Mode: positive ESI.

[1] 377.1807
strong (>30%): 359.1859 292.1984 155.0704 [C8H11O3+] 145.1014 [C11H13+] 123.0805 [C8H11O+] 119.0853 [C9H11+] 107.0854 [C8H11+] 101.0599 [C5H9O2+] 93.0699 [C7H9+] 87.0442 [C4H7O2+]
Assignment: Best ion formula, uncertain: C17H29O9+. Elutes at 452 s.

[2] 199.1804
strong (>30%): 199.1805 [C11H23N2O+ (precursor)] 100.0757 [C5H10NO+]
medium (5-30%): 181.1223 167.1066 149.0962 121.1012 [C9H13+] 117.1022 [C5H13N2O+] 109.0648 [C7H9O+] 107.0855 [C8H11+] 83.0856 [C6H11+]
Assignment: Ion C11H23N2O+, likely [M+H]+ of C11H22N2O; structure open. Elutes at 453 s.

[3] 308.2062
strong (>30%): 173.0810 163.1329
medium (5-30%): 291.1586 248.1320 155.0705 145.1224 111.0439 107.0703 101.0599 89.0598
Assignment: Ion formula C14H30NO6+; adduct and structure open. Elutes at 453 s.

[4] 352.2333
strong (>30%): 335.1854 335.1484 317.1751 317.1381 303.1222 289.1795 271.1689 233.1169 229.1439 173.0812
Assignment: Ion formula C16H34NO7+; adduct and structure open. A better scan would help confirm this. Some main peaks are unassigned, so the spectrum may be mixed. Elutes at 455 s.

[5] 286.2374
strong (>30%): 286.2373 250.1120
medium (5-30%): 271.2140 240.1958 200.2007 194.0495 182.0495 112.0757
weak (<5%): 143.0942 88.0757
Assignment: Best ion formula, uncertain: C16H32NO3+. A better scan would help confirm this. Elutes at 457 s.

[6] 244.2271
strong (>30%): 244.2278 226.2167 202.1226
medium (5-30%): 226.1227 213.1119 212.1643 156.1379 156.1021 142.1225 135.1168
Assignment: Ion C14H30NO2+, likely [M+H]+ of C14H29NO2; structure open. Elutes at 460 s.

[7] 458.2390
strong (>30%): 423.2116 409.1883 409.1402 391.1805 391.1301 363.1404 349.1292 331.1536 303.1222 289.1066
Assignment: Best ion formula, uncertain: C22H36NO9+. This spectrum alone may not be enough to confirm it. Elutes at 461 s.

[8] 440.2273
strong (>30%): 423.2071 405.1930 391.1785 377.1961 [C21H29O6+] 373.1644 [C21H25O6+] 363.1823 345.1703 [C20H25O5+] 327.1588 [C20H23O4+] 313.1428 [C19H21O4+] 171.1382 [C10H19O2+]
Assignment: Ion C22H34NO8+, likely [M+NH4]+ of C22H30O8; structure open. Elutes at 462 s.

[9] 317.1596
strong (>30%): 257.1378 [C13H21O5+] 243.1225 [C12H19O5+] 187.0601 [C8H11O5+] 159.0653 [C7H11O4+] 141.0546 [C7H9O3+]
medium (5-30%): 285.1320 239.1267 197.1170 [C11H17O3+] 99.0441 [C5H7O2+] 97.0648 [C6H9O+]
Assignment: Ion C15H25O7+, likely [M+H]+ of C15H24O7; structure open. Elutes at 462 s.

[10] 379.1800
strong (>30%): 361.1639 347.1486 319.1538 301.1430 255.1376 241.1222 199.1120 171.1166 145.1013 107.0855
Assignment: Probably not a sample metabolite as such: calcium adduct ion, CaC16H34NO4Cl+. Elutes at 462 s.

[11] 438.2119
strong (>30%): 421.1848 [C22H29O8+] 403.1698 389.1581 [C21H25O7+] 375.1811 [C21H27O6+] 371.1485 [C21H23O6+] 361.1645 [C20H25O6+] 357.1674 343.1536 [C20H23O5+] 325.1424 [C20H21O4+] 297.1482 [C19H21O3+]
Assignment: Ion C22H32NO8+, likely [M+NH4]+ of C22H28O8; structure open. Class: Prenol lipids. Elutes at 463 s.

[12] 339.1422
strong (>30%): 339.1417 [C15H24NaO7+ (precursor)]
medium (5-30%): 321.1697 207.1017 [C12H15O3+] 174.0845 173.0809 [C8H13O4+] 133.0759 131.1067 [C7H15O2+] 129.0547 [C6H9O3+] 121.1012 [C9H13+] 83.0857 [C6H11+]
Assignment: Ion C15H24NaO7+, likely [M+Na]+ of C15H24O7; structure open. This ion alone may not settle the call. Elutes at 464 s.

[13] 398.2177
strong (>30%): 381.1950 363.1803 [C20H27O6+] 349.1649 [C19H25O6+] 349.1274 345.1695 [C20H25O5+] 331.1537 [C19H23O5+] 321.1691 [C18H25O5+] 303.1588 [C18H23O4+] 292.1984 285.1483 [C18H21O3+]
Assignment: Ion C20H32NO7+, likely [M+NH4]+ of C20H28O7; structure open. Elutes at 464 s.

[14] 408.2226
strong (>30%): 391.1726 373.1609 345.1727 209.1160 199.0967 [C10H15O4+] 145.0497 [C6H9O4+] 143.0702 [C7H11O3+] 135.0803 [C9H11O+] 115.0756 [C6H11O2+] 111.0442 [C6H7O2+]
Assignment: Ion C18H34NO9+, likely [M+NH4]+ of C18H30O9; structure open. A better scan would help confirm this. Elutes at 464 s.

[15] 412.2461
strong (>30%): 305.2107 291.1952 273.1847 145.0860 [C7H13O3+]
medium (5-30%): 377.1584 363.1429 317.1380 123.0805 [C8H11O+] 109.0649 [C7H9O+] 81.0701 [C6H9+]
Assignment: Best ion formula, uncertain: C19H39ClNO6+. A better scan would help confirm this. Elutes at 465 s.

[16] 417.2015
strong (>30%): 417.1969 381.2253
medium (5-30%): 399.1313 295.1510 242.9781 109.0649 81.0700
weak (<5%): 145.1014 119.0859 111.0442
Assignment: Neutral losses: HCl to 381.2253. Small ions: 109.0649 C7H9O+, 81.0700 C6H9+. Elutes at 465 s.

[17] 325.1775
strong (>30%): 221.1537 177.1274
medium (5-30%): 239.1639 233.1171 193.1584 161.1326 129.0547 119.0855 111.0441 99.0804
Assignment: Small ions: 161.1326 C12H17+, 129.0547 C6H9O3+, 119.0855 C9H11+, 111.0441 C6H7O2+, 99.0804 C6H11O+. Candidate ion formulas, none certain: C14H30O6P+ (score 0.41, explains 87%); C19H26NaO3+ (score 0.17, explains 100%). Elutes at 467 s.

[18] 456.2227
strong (>30%): 407.1712 [C21H27O8+] 389.1592 [C21H25O7+] 365.2320 [C21H33O5+] 361.1646 [C20H25O6+] 343.1536 [C20H23O5+] 329.1376 [C19H21O5+] 301.1433 291.1944 203.1065 [C13H15O2+] 109.0652 [C7H9O+]
Assignment: Best ion formula, uncertain: C22H34NO9+. Elutes at 468 s.

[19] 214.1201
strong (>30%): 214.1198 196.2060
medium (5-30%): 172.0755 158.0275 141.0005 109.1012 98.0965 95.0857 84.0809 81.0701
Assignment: Ion formula C12H17NNaO+; adduct and structure open. This ion alone may not settle the call. Elutes at 470 s.

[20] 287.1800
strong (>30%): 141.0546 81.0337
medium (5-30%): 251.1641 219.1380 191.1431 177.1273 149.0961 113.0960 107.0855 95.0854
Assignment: Small ions: 113.0960 C7H13O+, 107.0855 C8H11+, 95.0854 C7H11+, 81.0337 C5H5O+. Elutes at 471 s.

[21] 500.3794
strong (>30%): 175.1331 [C9H19O3+] 117.0910 [C6H13O2+]
medium (5-30%): 451.1978 447.3469 433.1909 373.1655 233.1749 [C12H25O4+] 135.0802 [C9H11O+] 115.0754 [C6H11O2+] 81.0700 [C6H9+]
Assignment: Likely PPG (8), CC(O)COC(C)COC(C)COC(C)COC(C)COC(C)COC(C)COC(C)CO or a close isomer (C24H50O9, [M+NH4]+). Class: Organooxygen compounds. Elutes at 472 s.
Chance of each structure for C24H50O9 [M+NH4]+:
- PPG (8), CC(O)COC(C)COC(C)COC(C)COC(C)COC(C)COC(C)COC(C)CO (0.21)
- none of these (0.79)

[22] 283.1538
strong (>30%): 223.1330 [C13H19O3+] 181.1223 [C11H17O2+] 125.0961 [C8H13O+] 107.0855 [C8H11+]
medium (5-30%): 205.1224 [C13H17O2+] 149.0598 [C9H9O2+] 141.0546 [C7H9O3+] 139.0753 [C8H11O2+] 85.0285 [C4H5O2+] 83.0856 [C6H11+]
Assignment: Ion C15H23O5+, likely [M+H]+ of C15H22O5; structure open. Elutes at 476 s.

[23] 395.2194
strong (>30%): 305.2106 [C19H29O3+] 291.1952 [C18H27O3+] 273.1846 [C18H25O2+] 123.0804 [C8H11O+] 109.0648 [C7H9O+] 81.0701 [C6H9+]
medium (5-30%): 149.0962 [C10H13O+] 145.1012 [C11H13+] 125.0961 [C8H13O+] 121.1012 [C9H13+]
Assignment: Best ion formula, uncertain: C19H36ClO6+. This ion alone may not settle the call. Elutes at 478 s.

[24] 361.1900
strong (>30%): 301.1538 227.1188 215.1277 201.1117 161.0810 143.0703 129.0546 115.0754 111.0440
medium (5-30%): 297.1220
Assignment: Small ions: 161.0810 C7H13O4+, 143.0703 C7H11O3+, 129.0546 C6H9O3+, 115.0754 C6H11O2+, 111.0440 C6H7O2+. Elutes at 478 s.

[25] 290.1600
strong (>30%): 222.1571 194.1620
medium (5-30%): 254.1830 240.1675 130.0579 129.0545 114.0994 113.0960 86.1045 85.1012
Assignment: Ion formula C13H24NO6+; adduct and structure open. A better scan would help confirm this. Some main peaks are unassigned, so the spectrum may be mixed. Elutes at 479 s.

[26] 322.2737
strong (>30%): 322.2739 [C20H36NO2+ (precursor)] 254.2113 [C15H28NO2+] 252.1957 [C15H26NO2+] 186.1488 [C10H20NO2+] 184.1332 [C10H18NO2+] 130.0863 [C6H12NO2+] 118.0862 [C5H12NO2+] 101.0597 [C5H9O2+]
medium (5-30%): 198.1489 [C11H20NO2+] 116.0706 [C5H10NO2+]
Assignment: Ion C20H36NO2+, likely [M+H]+ of C20H35NO2; structure open. Elutes at 480 s.

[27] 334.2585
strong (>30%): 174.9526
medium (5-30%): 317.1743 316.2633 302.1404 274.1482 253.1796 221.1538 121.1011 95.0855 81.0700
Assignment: Ion formula C17H36NO5+; adduct and structure open. A better scan would help confirm this. Some main peaks are unassigned, so the spectrum may be mixed. Elutes at 482 s.

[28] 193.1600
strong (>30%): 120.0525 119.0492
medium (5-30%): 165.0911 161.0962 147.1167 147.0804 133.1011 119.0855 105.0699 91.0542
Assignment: Small ions: 147.1167 C11H15+, 133.1011 C10H13+, 119.0855 C9H11+, 105.0699 C8H9+, 91.0542 C7H7+. Elutes at 482 s.

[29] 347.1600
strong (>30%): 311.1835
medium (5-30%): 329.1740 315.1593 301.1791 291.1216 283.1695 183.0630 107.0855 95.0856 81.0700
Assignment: Reads as metal adduct ion. Elutes at 483 s.

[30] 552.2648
strong (>30%): 155.0703 [C8H11O3+] 87.0441 [C4H7O2+]
medium (5-30%): 363.1644 [C16H27O9+] 345.1545 [C16H25O8+] 277.1277 [C12H21O7+] 259.1175 [C12H19O6+] 241.1064 [C12H17O5+] 191.0914 [C8H15O5+] 173.0809 [C8H13O4+] 105.0546 [C4H9O3+]
Assignment: Likely CC(O)CC(=O)OC(C)CC(=O)OC(C)CC(=O)OC(C)CC(=O)OC(C)CC(=O)OC(C)CC(=O)O (C24H38O13, [M+NH4]+). Class: Carboxylic acids and derivatives. Elutes at 486 s.
Chance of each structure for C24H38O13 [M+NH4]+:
- CC(O)CC(=O)OC(C)CC(=O)OC(C)CC(=O)OC(C)CC(=O)OC(C)CC(=O)OC(C)CC(=O)O (0.76)
- none of these (0.24)

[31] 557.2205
strong (>30%): 557.2188 [C24H38NaO13+ (precursor)] 281.0995 [C12H18NaO6+]
medium (5-30%): 471.1836 [C20H32NaO11+] 453.1747 385.1474 [C16H26NaO9+] 367.1364 [C16H24NaO8+] 299.1092 [C12H20NaO7+] 213.0735 [C8H14NaO5+] 195.0629 [C8H12NaO4+]
weak (<5%): 137.0596 [C8H9O2+]
Assignment: Likely CC(O)CC(=O)OC(C)CC(=O)OC(C)CC(=O)OC(C)CC(=O)OC(C)CC(=O)OC(C)CC(=O)O (C24H38O13, [M+Na]+). Class: Carboxylic acids and derivatives. Elutes at 486 s.
Chance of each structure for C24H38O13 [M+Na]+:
- CC(O)CC(=O)OC(C)CC(=O)OC(C)CC(=O)OC(C)CC(=O)OC(C)CC(=O)OC(C)CC(=O)O (0.78)
- none of these (0.22)

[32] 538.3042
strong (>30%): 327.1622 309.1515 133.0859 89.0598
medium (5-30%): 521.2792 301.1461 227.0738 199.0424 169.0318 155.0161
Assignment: Small ions: 133.0859 C6H13O3+, 89.0598 C4H9O2+. Elutes at 488 s.

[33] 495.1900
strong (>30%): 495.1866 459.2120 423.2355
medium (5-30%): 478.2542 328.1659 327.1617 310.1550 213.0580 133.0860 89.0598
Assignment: Small ions: 133.0860 C6H13O3+, 89.0598 C4H9O2+. Elutes at 489 s.

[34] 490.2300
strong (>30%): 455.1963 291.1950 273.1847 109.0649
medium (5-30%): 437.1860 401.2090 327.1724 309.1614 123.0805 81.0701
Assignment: Small ions: 123.0805 C8H11O+, 109.0649 C7H9O+, 81.0701 C6H9+. Elutes at 489 s.

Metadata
Source given for the study: environmental samples
Instrument: Q Exactive
Setting: coral reef, Moorea
Extract: solid-phase extraction (PPL)
Material: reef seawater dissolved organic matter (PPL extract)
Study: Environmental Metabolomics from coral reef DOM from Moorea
